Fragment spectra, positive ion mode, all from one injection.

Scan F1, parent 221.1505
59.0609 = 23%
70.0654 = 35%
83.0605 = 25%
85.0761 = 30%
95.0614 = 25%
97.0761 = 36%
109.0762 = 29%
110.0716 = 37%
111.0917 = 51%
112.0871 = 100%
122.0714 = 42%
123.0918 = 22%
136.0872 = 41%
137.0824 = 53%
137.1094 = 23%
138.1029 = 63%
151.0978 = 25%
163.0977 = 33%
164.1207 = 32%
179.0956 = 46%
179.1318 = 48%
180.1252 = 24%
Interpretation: C10H17N6+; most likely C10H16N6 as [M+H]+. No structure assigned. Confidence 0.80. Elutes at 5.9 min.
Peak formulas, by exact mass: 180.1252: C8H14N5+ (C2H3N lost); 163.0977: C8H11N4+ (C2H6N2 lost); 151.0978: C7H11N4+ (C3H6N2 lost); 138.1029: C7H12N3+ (C3H5N3 lost); 137.0824: C6H9N4+ (C4H8N2 lost); 136.0872: C7H10N3+ (C3H7N3 lost); 123.0918: C7H11N2+ (C3H6N4 lost); 122.0714: C6H8N3+ (C4H9N3 lost); 112.0871: C5H10N3+; 111.0917: C6H11N2+; 110.0716: C5H8N3+; 109.0762: C6H9N2+; 97.0761: C5H9N2+; 95.0614: C5H7N2+; 85.0761: C4H9N2+; 83.0605: C4H7N2+; 70.0654: C4H8N+; 59.0609: C2H7N2+

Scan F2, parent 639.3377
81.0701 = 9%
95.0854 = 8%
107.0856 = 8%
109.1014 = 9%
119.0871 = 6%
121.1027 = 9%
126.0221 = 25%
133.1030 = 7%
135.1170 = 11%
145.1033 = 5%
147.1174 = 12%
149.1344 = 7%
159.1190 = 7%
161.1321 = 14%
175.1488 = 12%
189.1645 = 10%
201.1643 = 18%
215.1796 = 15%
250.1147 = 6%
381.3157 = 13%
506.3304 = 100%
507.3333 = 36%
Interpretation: C29H55N2O9S2+; most likely C29H51NO9S2 as [M+NH4]+. No structure assigned. Confidence 0.86. Elutes at 4.8 min.
Peak formulas, by exact mass: 506.3304: C25H48NO9+; 381.3157: C27H41O+; 215.1796: C16H23+; 201.1643: C15H21+; 189.1645: C14H21+; 175.1488: C13H19+; 161.1321: C12H17+; 147.1174: C11H15+; 135.1170: C10H15+; 126.0221: C2H8NO3S+; 109.1014: C8H13+; 107.0856: C8H11+; 95.0854: C7H11+; 81.0701: C6H9+

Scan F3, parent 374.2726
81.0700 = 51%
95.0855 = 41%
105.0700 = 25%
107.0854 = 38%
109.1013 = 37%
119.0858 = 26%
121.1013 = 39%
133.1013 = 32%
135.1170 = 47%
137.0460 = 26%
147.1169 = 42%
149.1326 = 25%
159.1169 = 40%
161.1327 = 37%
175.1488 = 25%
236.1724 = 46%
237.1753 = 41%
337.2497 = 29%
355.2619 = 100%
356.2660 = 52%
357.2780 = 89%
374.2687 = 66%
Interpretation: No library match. No confident formula. Small ions: 161.1327 C12H17+, 159.1169 C12H15+, 149.1326 C11H17+, 147.1169 C11H15+, 135.1170 C10H15+, 133.1013 C10H13+, 121.1013 C9H13+, 119.0858 C9H11+, 109.1013 C8H13+, 107.0854 C8H11+, 105.0700 C8H9+, 95.0855 C7H11+, 81.0700 C6H9+. Elutes at 5.2 min.

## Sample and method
Sample origin: Mus musculus
Mass spectrometer: Q-Exactive
Preparation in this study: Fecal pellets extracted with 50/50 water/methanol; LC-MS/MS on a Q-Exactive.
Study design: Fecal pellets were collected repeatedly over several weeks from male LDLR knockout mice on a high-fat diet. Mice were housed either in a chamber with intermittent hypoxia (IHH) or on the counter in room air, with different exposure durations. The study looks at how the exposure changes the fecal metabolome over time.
Medium: high-fat diet
Treatment: room air control
Latitude and longitude as deposited: 32.84 N, 117.26 W
Setting: On counter
Material: feces
Genotype: LDLR knockout
Cage: 12
Extract: 50/50 water/methanol
Time: collection 9
Dose: 4 weeks
Dataset: Mouse Fecal Metabolites
Keywords: Mouse, Fecal, Feces
